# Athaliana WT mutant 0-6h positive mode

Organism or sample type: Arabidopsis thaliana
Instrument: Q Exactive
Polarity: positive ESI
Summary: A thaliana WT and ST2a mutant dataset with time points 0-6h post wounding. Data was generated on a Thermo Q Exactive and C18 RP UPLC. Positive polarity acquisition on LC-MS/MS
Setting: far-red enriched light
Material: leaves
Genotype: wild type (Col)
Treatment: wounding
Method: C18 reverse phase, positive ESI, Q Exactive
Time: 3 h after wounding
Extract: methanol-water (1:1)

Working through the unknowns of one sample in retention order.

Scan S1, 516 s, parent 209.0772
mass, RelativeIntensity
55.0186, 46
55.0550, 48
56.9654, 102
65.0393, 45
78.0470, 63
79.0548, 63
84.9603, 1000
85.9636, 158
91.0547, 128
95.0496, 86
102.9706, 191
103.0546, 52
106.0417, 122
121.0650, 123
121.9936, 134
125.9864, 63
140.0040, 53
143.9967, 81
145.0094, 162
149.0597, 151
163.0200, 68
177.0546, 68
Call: Best ion formula, uncertain: C7H17N2OS2+. This ion alone may not settle the call. Some main peaks are unassigned, so the spectrum may be mixed.

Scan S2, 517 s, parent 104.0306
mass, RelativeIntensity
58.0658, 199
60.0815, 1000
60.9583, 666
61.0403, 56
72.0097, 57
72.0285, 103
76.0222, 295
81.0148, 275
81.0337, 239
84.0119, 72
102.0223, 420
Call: No formula scored well. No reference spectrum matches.

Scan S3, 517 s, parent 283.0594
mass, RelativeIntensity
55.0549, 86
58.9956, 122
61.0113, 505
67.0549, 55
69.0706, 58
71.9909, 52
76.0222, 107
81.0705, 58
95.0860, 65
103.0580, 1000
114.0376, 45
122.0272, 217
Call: Small ions: 95.0860 C7H11+, 81.0705 C6H9+, 69.0706 C5H9+, 67.0549 C5H7+, 55.0549 C4H7+. Tentative formulas, best first: C8H15N2O7S+ (89% of fragment height). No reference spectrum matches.
